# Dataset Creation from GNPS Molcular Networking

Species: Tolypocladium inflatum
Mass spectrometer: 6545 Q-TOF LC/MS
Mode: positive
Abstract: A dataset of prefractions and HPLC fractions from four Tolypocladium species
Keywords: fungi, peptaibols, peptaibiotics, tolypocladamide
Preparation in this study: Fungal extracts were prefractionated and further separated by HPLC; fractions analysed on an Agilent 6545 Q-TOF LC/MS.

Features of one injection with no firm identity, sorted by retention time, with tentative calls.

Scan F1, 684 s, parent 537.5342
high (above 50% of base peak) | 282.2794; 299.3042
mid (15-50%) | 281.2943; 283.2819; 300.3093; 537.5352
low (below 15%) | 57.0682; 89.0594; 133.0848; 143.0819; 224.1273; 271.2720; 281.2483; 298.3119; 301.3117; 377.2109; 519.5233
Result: Tentatively N-[2-(hexadecanoylamino)ethyl]hexadecanamide, CCCCCCCCCCCCCCCC(=O)NCCNC(=O)CCCCCCCCCCCCCCC or a related isomer (C34H68N2O2, [M+H]+). Class: Fatty Acyls. Confidence 0.65.
Structure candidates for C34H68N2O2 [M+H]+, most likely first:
- N-[2-(hexadecanoylamino)ethyl]hexadecanamide, CCCCCCCCCCCCCCCC(=O)NCCNC(=O)CCCCCCCCCCCCCCC: 0.65
- other: 0.35
Peak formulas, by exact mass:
- m/z 281.2943 C18H37N2+
- m/z 282.2794 C18H36NO+
- m/z 299.3042 C18H39N2O+
- m/z 537.5352 C34H69N2O2+ (precursor)

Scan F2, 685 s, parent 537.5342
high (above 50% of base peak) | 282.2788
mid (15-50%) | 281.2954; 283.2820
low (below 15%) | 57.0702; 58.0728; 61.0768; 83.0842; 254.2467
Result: Tentatively N-[2-(hexadecanoylamino)ethyl]hexadecanamide, CCCCCCCCCCCCCCCC(=O)NCCNC(=O)CCCCCCCCCCCCCCC or a related isomer (C34H68N2O2, [M+H]+). Confidence 0.50.
Structure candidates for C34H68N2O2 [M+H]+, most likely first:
- N-[2-(hexadecanoylamino)ethyl]hexadecanamide, CCCCCCCCCCCCCCCC(=O)NCCNC(=O)CCCCCCCCCCCCCCC: 0.50
- other: 0.50
Peak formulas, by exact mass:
- m/z 61.0768 C2H9N2+
- m/z 281.2954 C18H37N2+
- m/z 282.2788 C18H36NO+

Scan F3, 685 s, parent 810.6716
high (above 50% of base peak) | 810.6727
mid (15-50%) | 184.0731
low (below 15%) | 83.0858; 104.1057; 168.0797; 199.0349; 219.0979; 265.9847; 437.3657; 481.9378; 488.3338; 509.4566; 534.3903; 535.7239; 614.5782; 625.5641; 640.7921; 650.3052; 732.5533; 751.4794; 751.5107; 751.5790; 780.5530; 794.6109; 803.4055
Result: Best ion formula, uncertain: C48H93NO6P+. Confidence 0.51.
Structure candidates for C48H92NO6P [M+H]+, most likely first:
- CC(=CCOCC(COP(=O)([O-])OCC[N+](C)(C)C)OCC=C(C)CCC=C(C)CCCC(C)CCCC(C)C)CCC=C(C)CCCC(C)CCCC(C)C: 0.13
- other: 0.87
Peak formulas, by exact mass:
- m/z 83.0858 C6H11+
- m/z 168.0797 C12H10N+
- m/z 184.0731 C5H15NO4P+
- m/z 534.3903 C28H57NO6P+
- m/z 810.6727 C48H93NO6P+ (precursor)

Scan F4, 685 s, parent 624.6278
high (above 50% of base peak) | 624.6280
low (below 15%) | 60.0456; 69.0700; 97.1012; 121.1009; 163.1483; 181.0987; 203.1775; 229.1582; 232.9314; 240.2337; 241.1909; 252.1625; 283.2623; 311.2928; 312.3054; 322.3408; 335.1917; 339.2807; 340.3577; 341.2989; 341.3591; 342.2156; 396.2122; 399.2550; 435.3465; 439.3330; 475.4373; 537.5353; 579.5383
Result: Best ion formula, uncertain: C40H82NO3+. Confidence 0.85.
Structure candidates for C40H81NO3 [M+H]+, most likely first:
- 2-[2-hydroxyethyl(octadecyl)amino]ethyl octadecanoate, CCCCCCCCCCCCCCCCCCN(CCO)CCOC(=O)CCCCCCCCCCCCCCCCC: 0.09
- other: 0.91
Peak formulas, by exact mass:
- m/z 69.0700 C5H9+
- m/z 97.1012 C7H13+
- m/z 121.1009 C9H13+
- m/z 163.1483 C12H19+
- m/z 283.2623 C18H35O2+
- m/z 311.2928 C20H39O2+
- m/z 340.3577 C22H46NO+
- m/z 624.6280 C40H82NO3+ (precursor)

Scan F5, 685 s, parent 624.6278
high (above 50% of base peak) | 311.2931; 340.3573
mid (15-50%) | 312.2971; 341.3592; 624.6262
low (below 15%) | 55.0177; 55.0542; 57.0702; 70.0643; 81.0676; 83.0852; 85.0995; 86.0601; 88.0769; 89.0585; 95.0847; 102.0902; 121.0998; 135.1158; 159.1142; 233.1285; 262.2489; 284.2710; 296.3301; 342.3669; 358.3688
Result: Tentatively 2-[2-hydroxyethyl(octadecyl)amino]ethyl octadecanoate, CCCCCCCCCCCCCCCCCCN(CCO)CCOC(=O)CCCCCCCCCCCCCCCCC or a related isomer (C40H81NO3, [M+H]+). Confidence 0.52.
Structure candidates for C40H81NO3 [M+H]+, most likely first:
- 2-[2-hydroxyethyl(octadecyl)amino]ethyl octadecanoate, CCCCCCCCCCCCCCCCCCN(CCO)CCOC(=O)CCCCCCCCCCCCCCCCC: 0.40
- other: 0.60
Peak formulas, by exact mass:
- m/z 55.0177 C3H3O+
- m/z 55.0542 C4H7+
- m/z 57.0702 C4H9+
- m/z 70.0643 C4H8N+
- m/z 95.0847 C7H11+
- m/z 135.1158 C10H15+
- m/z 296.3301 C20H42N+
- m/z 311.2931 C20H39O2+
- m/z 340.3573 C22H46NO+
- m/z 358.3688 C22H48NO2+
- m/z 624.6262 C40H82NO3+ (precursor)

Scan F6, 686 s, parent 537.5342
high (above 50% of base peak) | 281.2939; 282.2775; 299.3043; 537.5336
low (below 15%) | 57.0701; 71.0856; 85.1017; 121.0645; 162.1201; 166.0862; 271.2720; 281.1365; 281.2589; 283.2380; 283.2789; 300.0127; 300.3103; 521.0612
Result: Tentatively N-[2-(hexadecanoylamino)ethyl]hexadecanamide, CCCCCCCCCCCCCCCC(=O)NCCNC(=O)CCCCCCCCCCCCCCC or a related isomer (C34H68N2O2, [M+H]+). Confidence 0.64.
Structure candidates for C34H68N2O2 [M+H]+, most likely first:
- N-[2-(hexadecanoylamino)ethyl]hexadecanamide, CCCCCCCCCCCCCCCC(=O)NCCNC(=O)CCCCCCCCCCCCCCC: 0.64
- other: 0.36
Peak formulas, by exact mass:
- m/z 57.0701 C4H9+
- m/z 71.0856 C5H11+
- m/z 85.1017 C6H13+
- m/z 121.0645 C8H9O+
- m/z 281.2939 C18H37N2+
- m/z 282.2775 C18H36NO+
- m/z 299.3043 C18H39N2O+
- m/z 537.5336 C34H69N2O2+ (precursor)

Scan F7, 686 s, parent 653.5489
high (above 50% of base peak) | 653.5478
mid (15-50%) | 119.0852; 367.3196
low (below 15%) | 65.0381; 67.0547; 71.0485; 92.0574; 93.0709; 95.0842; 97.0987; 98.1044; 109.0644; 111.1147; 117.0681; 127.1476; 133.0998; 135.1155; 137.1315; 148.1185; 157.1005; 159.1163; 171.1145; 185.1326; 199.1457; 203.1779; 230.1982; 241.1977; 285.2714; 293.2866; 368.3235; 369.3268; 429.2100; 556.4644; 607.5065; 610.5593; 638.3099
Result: C43H73O4+; most likely C43H74O5 as [M+H-H2O]+. No structure assigned. Class: Glycerolipids. This scan alone may not settle the call. Confidence 0.82.
Peak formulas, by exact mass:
- m/z 65.0381 C5H5+
- m/z 67.0547 C5H7+
- m/z 71.0485 C4H7O+
- m/z 109.0644 C7H9O+
- m/z 119.0852 C9H11+
- m/z 127.1476 C9H19+
- m/z 137.1315 C10H17+
- m/z 157.1005 C12H13+
- m/z 159.1163 C12H15+
- m/z 185.1326 C14H17+
- m/z 203.1779 C15H23+
- m/z 367.3196 C23H43O3+
- m/z 607.5065 C41H67O3+ (C2H6O lost)
- m/z 653.5478 C43H73O4+ (precursor)

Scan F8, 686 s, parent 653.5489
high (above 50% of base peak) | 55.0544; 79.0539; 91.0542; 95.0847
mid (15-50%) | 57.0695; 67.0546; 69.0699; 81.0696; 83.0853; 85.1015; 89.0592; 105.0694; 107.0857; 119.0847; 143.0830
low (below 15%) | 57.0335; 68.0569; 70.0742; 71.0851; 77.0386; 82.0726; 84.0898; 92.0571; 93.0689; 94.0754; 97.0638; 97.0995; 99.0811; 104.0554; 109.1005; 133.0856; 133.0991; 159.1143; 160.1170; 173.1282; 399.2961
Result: C43H73O4+; most likely C43H74O5 as [M+H-H2O]+. No structure assigned. Confidence 0.84.
Peak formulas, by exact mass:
- m/z 55.0544 C4H7+
- m/z 57.0695 C4H9+
- m/z 67.0546 C5H7+
- m/z 69.0699 C5H9+
- m/z 71.0851 C5H11+
- m/z 77.0386 C6H5+
- m/z 79.0539 C6H7+
- m/z 81.0696 C6H9+
- m/z 83.0853 C6H11+
- m/z 85.1015 C6H13+
- m/z 91.0542 C7H7+
- m/z 93.0689 C7H9+
- m/z 95.0847 C7H11+
- m/z 97.0638 C6H9O+
- m/z 99.0811 C6H11O+
- m/z 105.0694 C8H9+
- m/z 107.0857 C8H11+
- m/z 109.1005 C8H13+
- m/z 119.0847 C9H11+

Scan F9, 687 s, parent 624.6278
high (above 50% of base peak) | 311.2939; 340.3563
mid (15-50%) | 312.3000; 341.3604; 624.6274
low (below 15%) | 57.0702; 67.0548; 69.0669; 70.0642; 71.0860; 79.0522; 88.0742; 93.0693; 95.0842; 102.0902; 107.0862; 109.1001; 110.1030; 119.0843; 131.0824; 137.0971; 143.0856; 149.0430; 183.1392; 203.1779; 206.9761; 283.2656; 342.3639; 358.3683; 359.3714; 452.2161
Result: Tentatively 2-[2-hydroxyethyl(octadecyl)amino]ethyl octadecanoate, CCCCCCCCCCCCCCCCCCN(CCO)CCOC(=O)CCCCCCCCCCCCCCCCC or a related isomer (C40H81NO3, [M+H]+). Confidence 0.52.
Structure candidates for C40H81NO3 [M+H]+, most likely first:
- 2-[2-hydroxyethyl(octadecyl)amino]ethyl octadecanoate, CCCCCCCCCCCCCCCCCCN(CCO)CCOC(=O)CCCCCCCCCCCCCCCCC: 0.40
- other: 0.60
Peak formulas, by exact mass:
- m/z 57.0702 C4H9+
- m/z 67.0548 C5H7+
- m/z 93.0693 C7H9+
- m/z 102.0902 C5H12NO+
- m/z 311.2939 C20H39O2+
- m/z 340.3563 C22H46NO+
- m/z 358.3683 C22H48NO2+
- m/z 624.6274 C40H82NO3+ (precursor)

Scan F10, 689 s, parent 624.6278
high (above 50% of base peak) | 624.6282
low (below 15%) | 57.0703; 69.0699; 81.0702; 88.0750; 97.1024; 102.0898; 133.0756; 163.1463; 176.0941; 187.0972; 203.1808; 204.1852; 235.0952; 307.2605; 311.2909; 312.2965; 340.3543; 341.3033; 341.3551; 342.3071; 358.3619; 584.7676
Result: Best ion formula, uncertain: C40H82NO3+. This scan alone may not settle the call.

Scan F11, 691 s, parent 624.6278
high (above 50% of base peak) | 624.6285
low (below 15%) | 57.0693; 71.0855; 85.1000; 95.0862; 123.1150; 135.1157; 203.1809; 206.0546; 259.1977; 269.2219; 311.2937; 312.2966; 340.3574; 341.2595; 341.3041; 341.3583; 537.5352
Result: Best ion formula, uncertain: C40H82NO3+. Confidence 0.90.
Peak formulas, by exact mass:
- m/z 57.0693 C4H9+
- m/z 71.0855 C5H11+
- m/z 95.0862 C7H11+
- m/z 135.1157 C10H15+
- m/z 311.2937 C20H39O2+
- m/z 340.3574 C22H46NO+
- m/z 341.3041 C21H41O3+
- m/z 624.6285 C40H82NO3+ (precursor)

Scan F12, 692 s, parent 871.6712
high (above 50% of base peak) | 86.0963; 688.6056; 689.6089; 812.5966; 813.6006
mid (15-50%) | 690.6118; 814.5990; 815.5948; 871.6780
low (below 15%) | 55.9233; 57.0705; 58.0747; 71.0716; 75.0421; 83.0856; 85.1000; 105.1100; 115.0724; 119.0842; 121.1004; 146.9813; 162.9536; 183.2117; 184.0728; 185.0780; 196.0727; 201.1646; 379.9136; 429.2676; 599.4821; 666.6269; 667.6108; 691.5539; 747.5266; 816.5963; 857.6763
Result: Neutral losses: C3H9N to 812.5966. Small ions: 86.0963 C5H12N+, 83.0856 C6H11+, 57.0705 C4H9+. No confident formula. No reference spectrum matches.

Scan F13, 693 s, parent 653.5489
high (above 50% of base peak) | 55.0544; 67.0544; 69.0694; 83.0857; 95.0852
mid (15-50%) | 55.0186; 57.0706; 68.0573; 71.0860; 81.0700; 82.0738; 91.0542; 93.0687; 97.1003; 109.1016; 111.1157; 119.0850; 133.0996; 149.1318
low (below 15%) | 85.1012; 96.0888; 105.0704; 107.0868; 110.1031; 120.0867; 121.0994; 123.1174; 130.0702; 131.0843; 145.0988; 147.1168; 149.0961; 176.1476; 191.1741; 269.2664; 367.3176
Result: C43H73O4+; most likely C43H74O5 as [M+H-H2O]+. No structure assigned. Confidence 0.83.
Peak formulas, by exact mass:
- m/z 55.0186 C3H3O+
- m/z 55.0544 C4H7+
- m/z 57.0706 C4H9+
- m/z 67.0544 C5H7+
- m/z 69.0694 C5H9+
- m/z 71.0860 C5H11+
- m/z 81.0700 C6H9+
- m/z 83.0857 C6H11+
- m/z 85.1012 C6H13+
- m/z 91.0542 C7H7+
- m/z 95.0852 C7H11+
- m/z 97.1003 C7H13+
- m/z 105.0704 C8H9+
- m/z 109.1016 C8H13+
- m/z 111.1157 C8H15+
- m/z 119.0850 C9H11+
- m/z 123.1174 C9H15+
- m/z 147.1168 C11H15+
- m/z 149.0961 C10H13O+
- m/z 149.1318 C11H17+

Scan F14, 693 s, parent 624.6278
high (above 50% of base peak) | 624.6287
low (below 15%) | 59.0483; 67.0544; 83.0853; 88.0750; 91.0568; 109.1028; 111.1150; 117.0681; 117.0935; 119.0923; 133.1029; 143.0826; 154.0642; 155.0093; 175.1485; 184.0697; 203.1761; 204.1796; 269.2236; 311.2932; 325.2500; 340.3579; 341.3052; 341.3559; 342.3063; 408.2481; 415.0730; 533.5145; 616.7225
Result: Best ion formula, uncertain: C40H82NO3+. Confidence 0.89.
Structure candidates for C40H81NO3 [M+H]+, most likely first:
- 2-[2-hydroxyethyl(octadecyl)amino]ethyl octadecanoate, CCCCCCCCCCCCCCCCCCN(CCO)CCOC(=O)CCCCCCCCCCCCCCCCC: 0.15
- other: 0.85
Peak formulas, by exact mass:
- m/z 59.0483 C3H7O+
- m/z 67.0544 C5H7+
- m/z 83.0853 C6H11+
- m/z 88.0750 C4H10NO+
- m/z 175.1485 C13H19+
- m/z 311.2932 C20H39O2+
- m/z 340.3579 C22H46NO+
- m/z 341.3052 C21H41O3+
- m/z 624.6287 C40H82NO3+ (precursor)

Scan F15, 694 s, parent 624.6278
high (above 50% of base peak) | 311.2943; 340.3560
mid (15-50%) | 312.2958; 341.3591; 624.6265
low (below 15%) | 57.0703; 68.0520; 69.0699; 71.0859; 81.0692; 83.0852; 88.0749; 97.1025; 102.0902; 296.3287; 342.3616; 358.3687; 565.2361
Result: Tentatively 2-[2-hydroxyethyl(octadecyl)amino]ethyl octadecanoate, CCCCCCCCCCCCCCCCCCN(CCO)CCOC(=O)CCCCCCCCCCCCCCCCC or a related isomer (C40H81NO3, [M+H]+). Confidence 0.52.
Structure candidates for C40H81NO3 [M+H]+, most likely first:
- 2-[2-hydroxyethyl(octadecyl)amino]ethyl octadecanoate, CCCCCCCCCCCCCCCCCCN(CCO)CCOC(=O)CCCCCCCCCCCCCCCCC: 0.41
- other: 0.59
Peak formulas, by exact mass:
- m/z 57.0703 C4H9+
- m/z 69.0699 C5H9+
- m/z 71.0859 C5H11+
- m/z 88.0749 C4H10NO+
- m/z 102.0902 C5H12NO+
- m/z 311.2943 C20H39O2+
- m/z 340.3560 C22H46NO+
- m/z 624.6265 C40H82NO3+ (precursor)
